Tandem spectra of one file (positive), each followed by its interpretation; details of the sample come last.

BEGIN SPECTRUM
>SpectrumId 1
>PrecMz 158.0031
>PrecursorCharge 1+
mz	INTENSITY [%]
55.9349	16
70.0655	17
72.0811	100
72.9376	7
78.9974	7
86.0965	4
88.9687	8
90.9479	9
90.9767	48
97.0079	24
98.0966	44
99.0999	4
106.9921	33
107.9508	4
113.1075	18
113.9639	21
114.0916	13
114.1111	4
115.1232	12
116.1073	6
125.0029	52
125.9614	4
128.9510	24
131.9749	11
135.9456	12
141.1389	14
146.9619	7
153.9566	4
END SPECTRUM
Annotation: Unassigned. Elutes at 3.5 min.

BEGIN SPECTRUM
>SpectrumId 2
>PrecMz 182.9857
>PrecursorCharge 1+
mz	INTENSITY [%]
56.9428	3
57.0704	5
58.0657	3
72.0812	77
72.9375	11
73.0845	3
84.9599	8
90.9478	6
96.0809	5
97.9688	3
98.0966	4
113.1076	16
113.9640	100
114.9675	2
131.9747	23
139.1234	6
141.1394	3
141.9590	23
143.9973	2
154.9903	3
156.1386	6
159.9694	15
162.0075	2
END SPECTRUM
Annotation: Likely iron adduct ion: FeC5H7N2O2+. Elutes at 3.4 min.

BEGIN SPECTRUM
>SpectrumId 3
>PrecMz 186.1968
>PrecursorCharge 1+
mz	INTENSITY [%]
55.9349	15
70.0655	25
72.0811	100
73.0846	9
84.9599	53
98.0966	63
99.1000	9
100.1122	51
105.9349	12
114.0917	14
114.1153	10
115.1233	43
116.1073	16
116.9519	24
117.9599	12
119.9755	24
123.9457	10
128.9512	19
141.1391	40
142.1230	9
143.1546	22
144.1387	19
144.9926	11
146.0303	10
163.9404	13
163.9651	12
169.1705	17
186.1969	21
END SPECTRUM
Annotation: Ion C10H24N3+, likely [M+H]+ of C10H23N3; structure open. Elutes at 3.4 min.
Assigned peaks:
m/z 70.0655 C4H8N+
m/z 72.0811 C4H10N+
m/z 98.0966 C6H12N+ loss of C4H12N2
m/z 100.1122 C6H14N+ loss of C4H10N2
m/z 115.1233 C6H15N2+ loss of C4H9N
m/z 141.1391 C8H17N2+ loss of C2H7N
m/z 143.1546 C8H19N2+ loss of C2H5N
m/z 169.1705 C10H21N2+ loss of NH3
m/z 186.1969 C10H24N3+ (precursor)

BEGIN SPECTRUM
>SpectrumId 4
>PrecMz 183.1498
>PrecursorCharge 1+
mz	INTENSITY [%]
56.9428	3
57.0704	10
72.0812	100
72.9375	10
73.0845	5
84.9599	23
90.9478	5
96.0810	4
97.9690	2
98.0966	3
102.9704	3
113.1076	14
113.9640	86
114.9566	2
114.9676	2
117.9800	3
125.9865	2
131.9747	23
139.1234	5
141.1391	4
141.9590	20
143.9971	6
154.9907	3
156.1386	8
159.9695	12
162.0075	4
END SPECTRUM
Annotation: Composition C10H19N2O+; not identified further. This scan alone may not settle the call. Much of the strong signal is not assigned to this ion. Elutes at 3.4 min.

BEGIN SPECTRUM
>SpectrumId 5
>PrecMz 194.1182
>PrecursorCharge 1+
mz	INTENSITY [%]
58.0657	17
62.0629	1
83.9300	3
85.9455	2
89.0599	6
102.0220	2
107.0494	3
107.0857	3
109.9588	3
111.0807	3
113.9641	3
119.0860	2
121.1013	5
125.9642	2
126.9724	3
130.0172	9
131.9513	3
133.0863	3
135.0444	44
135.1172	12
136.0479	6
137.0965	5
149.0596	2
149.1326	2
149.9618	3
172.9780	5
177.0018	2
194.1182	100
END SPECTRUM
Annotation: Ion formula probably C11H16NO2+. Elutes at 3.6 min.
Assigned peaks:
m/z 58.0657 C3H8N+
m/z 107.0494 C7H7O+ loss of C4H9NO
m/z 107.0857 C8H11+ loss of C3H5NO2
m/z 111.0807 C7H11O+ loss of C4H5NO
m/z 119.0860 C9H11+ loss of C2H5NO2
m/z 121.1013 C9H13+ loss of C2H3NO2
m/z 135.0444 C8H7O2+ loss of C3H9N
m/z 135.1172 C10H15+ loss of CHNO2
m/z 137.0965 C9H13O+ loss of C2H3NO
m/z 149.0596 C9H9O2+ loss of C2H7N
m/z 194.1182 C11H16NO2+ (precursor)
Candidates, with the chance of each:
(3-carboxyphenyl)methyl-trimethylazanium, C[N+](C)(C)Cc1cccc(C(=O)O)c1 as [M]+ (0.34)
(4-carboxyphenyl)methyl-trimethylazanium, C[N+](C)(C)Cc1ccc(C(=O)O)cc1 as [M]+ (0.12)
1,3-Benzodioxolylbutanamine, CCC(N)Cc1ccc2c(c1)OCO2 as [M+H]+ (0.05)
none of these (0.49)

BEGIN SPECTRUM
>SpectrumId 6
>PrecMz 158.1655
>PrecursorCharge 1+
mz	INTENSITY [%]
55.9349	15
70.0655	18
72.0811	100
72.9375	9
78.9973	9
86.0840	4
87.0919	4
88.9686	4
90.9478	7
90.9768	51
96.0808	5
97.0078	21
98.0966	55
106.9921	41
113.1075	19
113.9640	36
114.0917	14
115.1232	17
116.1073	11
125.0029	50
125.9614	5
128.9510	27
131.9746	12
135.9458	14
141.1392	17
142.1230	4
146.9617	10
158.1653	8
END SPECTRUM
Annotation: Ion C8H20N3+, likely [M+H]+ of C8H19N3; structure open. Much of the strong signal is not assigned to this ion. Elutes at 3.5 min.

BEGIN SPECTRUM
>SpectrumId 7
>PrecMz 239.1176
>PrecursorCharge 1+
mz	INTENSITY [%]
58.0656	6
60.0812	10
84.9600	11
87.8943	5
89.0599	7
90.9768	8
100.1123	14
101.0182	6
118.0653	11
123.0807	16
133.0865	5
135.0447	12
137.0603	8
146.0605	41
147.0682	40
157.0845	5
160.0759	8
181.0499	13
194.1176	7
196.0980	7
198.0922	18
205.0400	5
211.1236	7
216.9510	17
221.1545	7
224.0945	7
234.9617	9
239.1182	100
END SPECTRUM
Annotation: Ion formula probably C15H15N2O+. This scan alone may not settle the call. Elutes at 3.2 min.

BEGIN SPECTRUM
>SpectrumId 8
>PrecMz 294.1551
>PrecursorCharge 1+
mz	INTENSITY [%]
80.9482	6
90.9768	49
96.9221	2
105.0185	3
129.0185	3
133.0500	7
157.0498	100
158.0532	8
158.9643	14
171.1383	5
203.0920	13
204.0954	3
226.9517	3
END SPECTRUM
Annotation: [M+NH4]+ of C12H20O7, probably Triethyl citrate, CCOC(=O)CC(O)(CC(=O)OCC)C(=O)OCC. Likely class: Carboxylic acids and derivatives. Elutes at 3.7 min.
Assigned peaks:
m/z 133.0500 C5H9O4+
m/z 157.0498 C7H9O4+
m/z 171.1383 C10H19O2+
m/z 203.0920 C9H15O5+ loss of C3H9NO2
Candidates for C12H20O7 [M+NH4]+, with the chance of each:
Triethyl citrate, CCOC(=O)CC(O)(CC(=O)OCC)C(=O)OCC (0.89)
none of these (0.11)

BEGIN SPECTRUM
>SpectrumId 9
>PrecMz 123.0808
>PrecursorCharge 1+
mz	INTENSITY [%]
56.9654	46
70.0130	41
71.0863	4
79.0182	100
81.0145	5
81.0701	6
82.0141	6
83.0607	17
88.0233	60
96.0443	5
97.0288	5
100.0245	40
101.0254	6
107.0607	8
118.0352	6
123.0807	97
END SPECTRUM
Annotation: Ion C8H11O+, likely [M+H]+ of C8H10O; structure open. Elutes at 3.2 min.

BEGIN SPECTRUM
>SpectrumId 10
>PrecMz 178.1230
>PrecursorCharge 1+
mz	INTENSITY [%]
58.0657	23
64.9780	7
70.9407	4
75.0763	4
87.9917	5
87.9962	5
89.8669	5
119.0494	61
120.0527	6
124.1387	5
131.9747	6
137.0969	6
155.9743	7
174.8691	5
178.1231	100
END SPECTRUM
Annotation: Composition C11H16NO+; not identified further. This scan alone may not settle the call. Elutes at 3.5 min.
Assigned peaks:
m/z 58.0657 C3H8N+
m/z 119.0494 C8H7O+ loss of C3H9N
m/z 137.0969 C9H13O+ loss of C2H3N
m/z 178.1231 C11H16NO+ (precursor)
Candidates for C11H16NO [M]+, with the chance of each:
trimethyl(phenacyl)azanium, C[N+](C)(C)CC(=O)c1ccccc1 (0.30)
none of these (0.70)

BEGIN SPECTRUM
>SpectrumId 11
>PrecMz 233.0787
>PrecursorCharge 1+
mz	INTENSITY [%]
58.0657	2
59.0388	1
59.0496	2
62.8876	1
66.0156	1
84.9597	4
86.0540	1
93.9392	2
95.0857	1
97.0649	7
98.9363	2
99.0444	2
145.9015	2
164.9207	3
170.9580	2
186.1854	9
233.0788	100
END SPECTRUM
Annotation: Composition C11H14NaO4+; not identified further. This scan alone may not settle the call. Elutes at 3.2 min.

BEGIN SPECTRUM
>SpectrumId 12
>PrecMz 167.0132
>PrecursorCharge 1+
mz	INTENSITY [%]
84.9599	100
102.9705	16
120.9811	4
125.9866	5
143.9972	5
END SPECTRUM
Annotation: Likely inorganic or metal-containing ion. Elutes at 3.4 min.

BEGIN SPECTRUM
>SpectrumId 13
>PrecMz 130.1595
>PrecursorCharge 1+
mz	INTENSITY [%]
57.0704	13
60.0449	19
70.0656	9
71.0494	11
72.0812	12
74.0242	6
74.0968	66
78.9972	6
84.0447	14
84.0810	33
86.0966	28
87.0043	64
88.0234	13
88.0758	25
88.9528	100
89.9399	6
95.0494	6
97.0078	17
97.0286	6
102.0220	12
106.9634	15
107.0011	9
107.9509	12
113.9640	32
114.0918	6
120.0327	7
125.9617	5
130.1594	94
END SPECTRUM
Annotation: Composition C8H20N+; not identified further. This scan alone may not settle the call. Much of the strong signal is not assigned to this ion. Elutes at 3.3 min.

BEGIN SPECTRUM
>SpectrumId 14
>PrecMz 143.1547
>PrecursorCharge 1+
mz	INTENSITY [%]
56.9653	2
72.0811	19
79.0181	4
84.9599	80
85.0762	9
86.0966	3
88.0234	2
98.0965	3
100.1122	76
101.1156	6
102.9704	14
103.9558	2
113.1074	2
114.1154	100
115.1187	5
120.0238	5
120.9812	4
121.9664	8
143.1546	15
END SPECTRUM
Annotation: Ion C8H19N2+, likely [M+H]+ of C8H18N2; structure open. Elutes at 3.2 min.
Assigned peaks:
m/z 72.0811 C4H10N+ loss of C4H9N
m/z 85.0762 C4H9N2+ loss of C4H10
m/z 100.1122 C6H14N+ loss of C2H5N
m/z 143.1546 C8H19N2+ (precursor)

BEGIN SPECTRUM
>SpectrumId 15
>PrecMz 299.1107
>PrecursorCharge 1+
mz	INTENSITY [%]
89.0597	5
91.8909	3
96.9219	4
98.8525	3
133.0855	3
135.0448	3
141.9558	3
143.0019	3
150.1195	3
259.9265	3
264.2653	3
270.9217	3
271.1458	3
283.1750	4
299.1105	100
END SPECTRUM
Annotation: Ion formula probably C12H20NaO7+. This scan alone may not settle the call. Elutes at 3.6 min.

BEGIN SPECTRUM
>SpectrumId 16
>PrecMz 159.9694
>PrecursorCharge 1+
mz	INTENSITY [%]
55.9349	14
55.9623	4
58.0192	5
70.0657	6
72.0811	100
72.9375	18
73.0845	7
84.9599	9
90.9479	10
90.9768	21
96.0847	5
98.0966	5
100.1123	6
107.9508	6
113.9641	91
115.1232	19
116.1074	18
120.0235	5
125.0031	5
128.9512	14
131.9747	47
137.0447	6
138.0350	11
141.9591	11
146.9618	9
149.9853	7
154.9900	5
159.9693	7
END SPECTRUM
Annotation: Likely inorganic or metal-containing ion. Elutes at 3.4 min.

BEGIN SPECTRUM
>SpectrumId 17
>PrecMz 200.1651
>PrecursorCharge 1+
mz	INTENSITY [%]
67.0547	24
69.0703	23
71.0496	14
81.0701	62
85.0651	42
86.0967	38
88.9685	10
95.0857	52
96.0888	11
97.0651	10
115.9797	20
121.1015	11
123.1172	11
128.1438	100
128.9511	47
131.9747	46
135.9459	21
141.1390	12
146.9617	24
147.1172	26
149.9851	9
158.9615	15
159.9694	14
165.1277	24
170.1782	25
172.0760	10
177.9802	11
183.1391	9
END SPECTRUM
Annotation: Composition C11H22NO2+; not identified further. This scan alone may not settle the call. Elutes at 3.4 min.
Assigned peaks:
m/z 67.0547 C5H7+
m/z 69.0703 C5H9+
m/z 71.0496 C4H7O+
m/z 81.0701 C6H9+
m/z 85.0651 C5H9O+
m/z 95.0857 C7H11+
m/z 97.0651 C6H9O+
m/z 121.1015 C9H13+ loss of C2H9NO2
m/z 123.1172 C9H15+ loss of C2H7NO2
m/z 147.1172 C11H15+ loss of 2 H2O + NH3
m/z 165.1277 C11H17O+ loss of H2O + NH3
m/z 183.1391 C11H19O2+ loss of NH3

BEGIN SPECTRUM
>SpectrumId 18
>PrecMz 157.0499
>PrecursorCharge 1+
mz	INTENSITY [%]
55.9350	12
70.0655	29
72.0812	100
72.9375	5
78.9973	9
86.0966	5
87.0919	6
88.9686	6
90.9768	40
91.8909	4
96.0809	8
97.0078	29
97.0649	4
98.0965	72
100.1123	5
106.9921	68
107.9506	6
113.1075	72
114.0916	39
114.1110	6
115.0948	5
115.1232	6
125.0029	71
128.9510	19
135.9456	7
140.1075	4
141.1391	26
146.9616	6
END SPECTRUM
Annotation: No confident match or formula. Elutes at 3.7 min.

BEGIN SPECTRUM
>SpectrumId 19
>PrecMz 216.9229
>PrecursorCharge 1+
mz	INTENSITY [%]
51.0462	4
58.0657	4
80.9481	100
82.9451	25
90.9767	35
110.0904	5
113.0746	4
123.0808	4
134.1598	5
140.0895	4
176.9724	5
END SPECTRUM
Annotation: Likely salt cluster ion: C2O2ClF3Na3+. Elutes at 3.5 min.

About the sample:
Sample origin: Homo sapiens
MS platform: Q Exactive
Material: serum
Study: U19 T1000 Serum Untargeted Metabolomics
Keywords: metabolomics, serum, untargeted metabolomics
